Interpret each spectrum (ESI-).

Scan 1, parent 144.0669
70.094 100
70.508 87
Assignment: Ion formula C6H10NO3-; adduct and structure open. This scan alone may not settle the call. Some main peaks are unassigned, so the spectrum may be mixed. Observed at 2207 s. Collision energy 37.

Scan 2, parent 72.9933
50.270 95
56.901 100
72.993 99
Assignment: Ion formula probably C2HO3-. This scan alone may not settle the call. Some main peaks are unassigned, so the spectrum may be mixed. Observed at 2215 s. Collision energy 37.

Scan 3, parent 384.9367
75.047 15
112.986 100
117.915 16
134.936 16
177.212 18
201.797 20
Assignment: Likely inorganic or metal-containing ion. (p = 0.65). Observed at 2241 s. Collision energy 37.

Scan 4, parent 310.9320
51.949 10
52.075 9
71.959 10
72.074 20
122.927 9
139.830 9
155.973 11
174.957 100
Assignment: Likely inorganic or metal-containing ion. (p = 0.65). Observed at 2225 s. Collision energy 37.

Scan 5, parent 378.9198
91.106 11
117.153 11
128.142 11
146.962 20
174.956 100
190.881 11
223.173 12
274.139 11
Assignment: Likely inorganic or metal-containing ion. This scan alone may not settle the call. (p = 0.78). Observed at 2221 s. Collision energy 37.

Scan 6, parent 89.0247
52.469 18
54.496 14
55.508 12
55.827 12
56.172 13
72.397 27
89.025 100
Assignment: Ion formula C3H5O3-; adduct and structure open. This scan alone may not settle the call. Observed at 2233 s. Collision energy 37.

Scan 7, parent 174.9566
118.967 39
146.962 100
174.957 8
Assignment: Likely inorganic or metal-containing ion. (p = 0.80). Observed at 2217 s. Collision energy 37.

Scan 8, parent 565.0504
67.891 8
70.970 52
78.959 100 O3P-
87.113 8
96.970 11 H2O4P-
115.036 8
323.030 85 C9H12N2O9P-
Assignment: Likely Uridine diphosphate glucose, O=c1nc(O)ccn1C1OC(COP(=O)(O)OP(=O)(O)OC2OC(CO)C(O)C(O)C2O)C(O)C1O or a close isomer (C15H24N2O17P2, [M-H]-). Likely class: Pyrimidine nucleotides. (p = 0.72). Observed at 2205 s. Collision energy 37.
Structure candidates for C15H24N2O17P2 [M-H]-, most likely first: Uridine diphosphate glucose, O=c1nc(O)ccn1C1OC(COP(=O)(O)OP(=O)(O)OC2OC(CO)C(O)C(O)C2O)C(O)C1O, p=72%; O=c1ccn(C2OC(COP(=O)(O)OP(=O)(O)OC3OC(C(O)CO)C(O)C3O)C(O)C2O)c(=O)[nH]1, p=7%; O=CC(O)C(O)C(O)C(CO)OP(=O)(OCC1OC(n2ccc(=O)[nH]c2=O)C(O)C1O)OP(=O)(O)O, p=4%; not listed, p=17%

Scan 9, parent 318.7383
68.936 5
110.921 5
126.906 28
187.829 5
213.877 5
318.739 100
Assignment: Likely inorganic or metal-containing ion. (p = 0.65). Observed at 2223 s. Collision energy 37.

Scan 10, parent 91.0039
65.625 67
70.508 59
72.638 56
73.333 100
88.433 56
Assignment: Ion formula probably C2H3O4-. Another ion of the same compound would help confirm this. Some main peaks are unassigned, so the spectrum may be mixed. Observed at 2219 s. Collision energy 37.

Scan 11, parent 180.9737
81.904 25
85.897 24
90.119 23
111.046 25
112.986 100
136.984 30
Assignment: Likely inorganic or metal-containing ion. (p = 0.65). Observed at 2210 s. Collision energy 37.

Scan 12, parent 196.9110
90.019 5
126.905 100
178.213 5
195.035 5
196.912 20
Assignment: Likely inorganic or metal-containing ion. (p = 0.65). Observed at 2224 s. Collision energy 37.

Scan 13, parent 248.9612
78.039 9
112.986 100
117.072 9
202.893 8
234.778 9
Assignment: Likely inorganic or metal-containing ion. (p = 0.65). Observed at 2210 s. Collision energy 37.

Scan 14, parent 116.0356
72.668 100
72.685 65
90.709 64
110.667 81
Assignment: Ion formula C4H6NO3-; adduct and structure open. This scan alone may not settle the call. Some main peaks are unassigned, so the spectrum may be mixed. Observed at 2240 s. Collision energy 37.

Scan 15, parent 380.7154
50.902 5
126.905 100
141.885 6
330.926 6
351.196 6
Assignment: Likely inorganic or metal-containing ion. (p = 0.65). Observed at 2230 s. Collision energy 37.

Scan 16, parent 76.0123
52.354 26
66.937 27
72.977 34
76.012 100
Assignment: Ion formula probably C2H3O3-. What was isolated is the M+1 isotope of that ion. Observed at 2239 s. Collision energy 37.

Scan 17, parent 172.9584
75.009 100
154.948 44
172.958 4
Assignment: Neutral losses: H2O to 154.948. No formula scored well. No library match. The spectrum may be mixed. Observed at 2211 s. Collision energy 37.

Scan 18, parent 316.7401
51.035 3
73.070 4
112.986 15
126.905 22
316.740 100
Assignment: Likely inorganic or metal-containing ion. (p = 0.65). Observed at 2207 s. Collision energy 37.

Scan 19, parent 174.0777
102.056 100 C4H8NO2- (C3H4O2 lost)
Assignment: C7H12NO4-; most likely C7H13NO4 as [M-H]-. No structure assigned. Likely class: Carboxylic acids and derivatives. (p = 0.93). Observed at 2218 s. Collision energy 37.
Structure candidates for C7H13NO4 [M-H]-, most likely first: Spermidic acid, O=C(O)CCCNCCC(=O)O, p=10%; not listed, p=90%

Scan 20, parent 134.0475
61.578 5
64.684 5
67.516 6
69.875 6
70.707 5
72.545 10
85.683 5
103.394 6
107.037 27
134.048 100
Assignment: Ion formula C5H4N5-; adduct and structure open. This scan alone may not settle the call. Observed at 2211 s. Collision energy 37.

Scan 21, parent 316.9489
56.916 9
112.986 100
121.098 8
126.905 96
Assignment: Likely inorganic or metal-containing ion. (p = 0.65) The spectrum may be mixed. Observed at 2238 s. Collision energy 37.

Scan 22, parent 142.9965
62.600 10
68.516 9
71.469 20
71.473 19
75.009 100 C2H3O3- (CHNaO2 lost)
77.082 9
121.667 9
127.643 10
Assignment: Ion formula probably C3H4NaO5-. Another ion of the same compound would help confirm this. (p = 0.59). Observed at 2228 s. Collision energy 37.

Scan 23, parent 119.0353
72.993 98 C2HO3- (C2H6O lost)
87.714 59
119.035 100 precursor
Assignment: Ion formula C4H7O4-; adduct and structure open. This scan alone may not settle the call. (p = 0.93). Observed at 2238 s. Collision energy 37.

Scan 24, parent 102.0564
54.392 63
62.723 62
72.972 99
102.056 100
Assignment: Ion formula probably C4H8NO2-. May be an in-source fragment. Some main peaks are unassigned, so the spectrum may be mixed. Observed at 2208 s. Collision energy 37.

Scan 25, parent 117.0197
73.030 100 C3H5O2- (CO2 lost)
87.513 13
109.659 15
117.020 19 precursor
Assignment: Ion formula C4H5O4-; adduct and structure open. This scan alone may not settle the call. (p = 0.98). Observed at 2209 s. Collision energy 37.

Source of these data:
Organism: Mus musculus
Instrument: Thermo Q Exactive Plus Orbitrap
Genotype: wild type
Treatment: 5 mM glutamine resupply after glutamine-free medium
Time: 60 min after glutamine
Material: primary hepatocytes
Sample: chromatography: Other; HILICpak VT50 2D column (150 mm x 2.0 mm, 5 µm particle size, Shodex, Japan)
Data set: GLS2KO vs WT mouse hepatocytes
